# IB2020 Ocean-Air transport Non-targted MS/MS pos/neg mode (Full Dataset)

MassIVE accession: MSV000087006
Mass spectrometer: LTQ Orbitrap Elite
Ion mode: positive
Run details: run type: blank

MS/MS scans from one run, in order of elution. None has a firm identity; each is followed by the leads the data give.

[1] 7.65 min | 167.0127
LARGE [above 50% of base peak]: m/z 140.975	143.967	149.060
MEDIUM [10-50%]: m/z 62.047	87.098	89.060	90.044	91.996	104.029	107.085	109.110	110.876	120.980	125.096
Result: Likely inorganic or metal-containing ion. A better scan would help confirm this. Estimated probability 0.75.

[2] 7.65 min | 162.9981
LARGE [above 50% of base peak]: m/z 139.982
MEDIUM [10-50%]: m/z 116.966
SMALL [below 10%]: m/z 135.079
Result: Likely inorganic or metal-containing ion. Estimated probability 0.80.

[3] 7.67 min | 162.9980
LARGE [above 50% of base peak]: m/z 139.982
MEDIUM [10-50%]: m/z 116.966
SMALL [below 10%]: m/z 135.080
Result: Likely inorganic or metal-containing ion. Estimated probability 0.80.

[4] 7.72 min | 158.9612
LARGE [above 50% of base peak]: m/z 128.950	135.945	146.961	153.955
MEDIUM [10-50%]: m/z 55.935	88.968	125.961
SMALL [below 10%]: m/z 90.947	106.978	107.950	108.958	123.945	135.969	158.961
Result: Likely inorganic or metal-containing ion. Estimated probability 0.80.

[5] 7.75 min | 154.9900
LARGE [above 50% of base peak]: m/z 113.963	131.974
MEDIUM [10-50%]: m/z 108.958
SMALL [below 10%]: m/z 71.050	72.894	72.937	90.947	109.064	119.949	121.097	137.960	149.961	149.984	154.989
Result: Likely inorganic or metal-containing ion. Estimated probability 0.80.

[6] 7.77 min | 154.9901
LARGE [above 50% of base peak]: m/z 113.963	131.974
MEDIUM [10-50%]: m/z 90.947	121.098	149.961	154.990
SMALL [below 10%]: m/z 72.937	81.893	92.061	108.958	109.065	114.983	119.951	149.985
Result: Likely inorganic or metal-containing ion. Estimated probability 0.80.

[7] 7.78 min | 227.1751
LARGE [above 50% of base peak]: m/z 100.112 [C6H14N+]	227.175 [C12H23N2O2+ precursor]
MEDIUM [10-50%]: m/z 209.164 [C12H21N2O+]
SMALL [below 10%]: m/z 57.084	62.971	65.930	127.042	132.873	190.967	193.942	207.813	212.962
Result: Ion C12H23N2O2+, likely [M+H]+ of C12H22N2O2; structure open. Estimated probability 0.88.

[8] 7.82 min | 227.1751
LARGE [above 50% of base peak]: m/z 100.112 [C6H14N+]	227.175 [C12H23N2O2+ precursor]
MEDIUM [10-50%]: m/z 209.164 [C12H21N2O+]
SMALL [below 10%]: m/z 50.027	51.001	76.027	114.058	117.138 [C6H17N2+]	128.973	149.086	199.074
Result: [M+H]+ of C12H22N2O2; best candidate, uncertain: 1,8-diazacyclotetradecane-2,7-dione, O=C1CCCCC(=O)NCCCCCCN1. Estimated probability 0.63.
Possible structures for C12H22N2O2 [M+H]+ (probability): 1,8-diazacyclotetradecane-2,7-dione, O=C1CCCCC(=O)NCCCCCCN1 (0.63); not listed (0.37)

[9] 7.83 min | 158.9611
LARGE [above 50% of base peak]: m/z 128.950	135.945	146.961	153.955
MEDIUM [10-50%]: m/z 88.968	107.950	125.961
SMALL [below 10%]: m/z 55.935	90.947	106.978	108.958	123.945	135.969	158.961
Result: Likely inorganic or metal-containing ion. Estimated probability 0.80.

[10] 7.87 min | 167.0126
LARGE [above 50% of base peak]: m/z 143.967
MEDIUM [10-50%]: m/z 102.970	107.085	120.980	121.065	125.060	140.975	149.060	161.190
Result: Likely inorganic or metal-containing ion. A better scan would help confirm this. Estimated probability 0.70.

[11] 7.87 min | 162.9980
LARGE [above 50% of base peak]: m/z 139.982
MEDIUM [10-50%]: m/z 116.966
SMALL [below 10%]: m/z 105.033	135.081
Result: Likely inorganic or metal-containing ion. Estimated probability 0.80.

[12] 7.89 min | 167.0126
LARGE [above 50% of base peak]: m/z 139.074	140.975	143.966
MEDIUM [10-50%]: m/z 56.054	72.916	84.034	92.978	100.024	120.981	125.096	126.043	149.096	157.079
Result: Likely inorganic or metal-containing ion. A better scan would help confirm this. Estimated probability 0.71.

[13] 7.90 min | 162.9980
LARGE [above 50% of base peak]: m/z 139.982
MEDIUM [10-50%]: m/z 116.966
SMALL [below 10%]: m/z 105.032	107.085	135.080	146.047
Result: Likely inorganic or metal-containing ion. Estimated probability 0.80.

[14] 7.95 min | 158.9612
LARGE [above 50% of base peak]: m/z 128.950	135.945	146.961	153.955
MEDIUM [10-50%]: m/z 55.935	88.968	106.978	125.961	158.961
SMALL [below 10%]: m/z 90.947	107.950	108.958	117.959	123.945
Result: Likely inorganic or metal-containing ion. Estimated probability 0.80.

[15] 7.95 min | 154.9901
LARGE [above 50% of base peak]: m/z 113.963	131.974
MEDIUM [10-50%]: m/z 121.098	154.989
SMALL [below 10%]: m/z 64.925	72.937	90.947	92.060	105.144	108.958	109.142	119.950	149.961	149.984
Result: Likely inorganic or metal-containing ion. Estimated probability 0.80.

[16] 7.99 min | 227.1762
LARGE [above 50% of base peak]: m/z 100.112 [C6H14N+]	227.175 [C12H23N2O2+ precursor]
MEDIUM [10-50%]: m/z 209.164 [C12H21N2O+]
SMALL [below 10%]: m/z 71.090	83.085	150.828	189.892
Result: [M+H]+ of C12H22N2O2; best candidate, uncertain: 1,8-diazacyclotetradecane-2,7-dione, O=C1CCCCC(=O)NCCCCCCN1. Estimated probability 0.64.
Possible structures for C12H22N2O2 [M+H]+ (probability): 1,8-diazacyclotetradecane-2,7-dione, O=C1CCCCC(=O)NCCCCCCN1 (0.64); not listed (0.36)

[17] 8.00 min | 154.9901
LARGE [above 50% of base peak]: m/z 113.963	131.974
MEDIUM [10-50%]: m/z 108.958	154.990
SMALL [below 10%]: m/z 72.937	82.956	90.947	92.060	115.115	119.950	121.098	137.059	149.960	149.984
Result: Likely inorganic or metal-containing ion. Estimated probability 0.80.

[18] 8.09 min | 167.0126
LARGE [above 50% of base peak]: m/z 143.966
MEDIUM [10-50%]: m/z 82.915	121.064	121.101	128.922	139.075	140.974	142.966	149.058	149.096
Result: Likely inorganic or metal-containing ion. A better scan would help confirm this. Estimated probability 0.76.

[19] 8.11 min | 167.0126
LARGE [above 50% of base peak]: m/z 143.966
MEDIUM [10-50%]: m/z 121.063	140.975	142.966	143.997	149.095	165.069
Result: Likely inorganic or metal-containing ion. Estimated probability 0.80.

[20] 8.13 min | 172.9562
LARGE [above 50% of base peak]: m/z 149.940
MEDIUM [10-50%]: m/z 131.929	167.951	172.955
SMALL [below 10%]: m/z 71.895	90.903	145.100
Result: Likely inorganic or metal-containing ion. Estimated probability 0.80.

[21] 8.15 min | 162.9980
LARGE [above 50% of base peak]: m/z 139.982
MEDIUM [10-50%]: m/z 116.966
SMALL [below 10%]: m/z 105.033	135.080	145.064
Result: Likely inorganic or metal-containing ion. Estimated probability 0.80.

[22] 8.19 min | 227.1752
LARGE [above 50% of base peak]: m/z 100.112 [C6H14N+]	227.175 [C12H23N2O2+ precursor]
MEDIUM [10-50%]: m/z 209.164 [C12H21N2O+]
SMALL [below 10%]: m/z 74.992	97.885
Result: Ion C12H23N2O2+, likely [M+H]+ of C12H22N2O2; structure open. Estimated probability 0.89.

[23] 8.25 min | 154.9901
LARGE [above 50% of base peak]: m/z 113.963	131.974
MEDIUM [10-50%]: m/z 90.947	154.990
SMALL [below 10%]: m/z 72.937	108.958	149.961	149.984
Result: Likely inorganic or metal-containing ion. Estimated probability 0.80.

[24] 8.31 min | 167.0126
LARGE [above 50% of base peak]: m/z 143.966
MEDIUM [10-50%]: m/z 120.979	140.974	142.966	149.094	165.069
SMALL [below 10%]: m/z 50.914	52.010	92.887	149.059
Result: Likely inorganic or metal-containing ion. Estimated probability 0.80.

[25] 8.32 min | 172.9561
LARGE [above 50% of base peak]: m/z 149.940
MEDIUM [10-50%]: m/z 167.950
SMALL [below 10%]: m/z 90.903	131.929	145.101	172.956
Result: Likely inorganic or metal-containing ion. Estimated probability 0.80.

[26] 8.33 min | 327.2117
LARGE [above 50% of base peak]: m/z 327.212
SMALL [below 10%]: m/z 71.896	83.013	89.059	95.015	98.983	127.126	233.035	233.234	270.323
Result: By mass alone: 89.059 C4H9O2+, 83.013 C4H3O2+. Possible markers: 89.059 (polyethylene glycol unit).

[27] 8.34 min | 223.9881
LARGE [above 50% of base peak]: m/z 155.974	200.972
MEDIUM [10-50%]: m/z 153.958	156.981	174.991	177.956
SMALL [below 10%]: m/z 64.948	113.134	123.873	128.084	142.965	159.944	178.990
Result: Likely inorganic or metal-containing ion. Estimated probability 0.80.

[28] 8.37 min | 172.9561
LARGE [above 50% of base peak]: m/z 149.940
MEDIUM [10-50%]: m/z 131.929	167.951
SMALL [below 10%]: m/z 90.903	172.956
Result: Likely inorganic or metal-containing ion. Estimated probability 0.80.

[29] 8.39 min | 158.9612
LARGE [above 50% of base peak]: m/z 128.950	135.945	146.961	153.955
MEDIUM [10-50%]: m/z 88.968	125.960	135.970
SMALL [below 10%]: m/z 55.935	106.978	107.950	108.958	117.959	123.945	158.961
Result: Likely inorganic or metal-containing ion. Estimated probability 0.80.
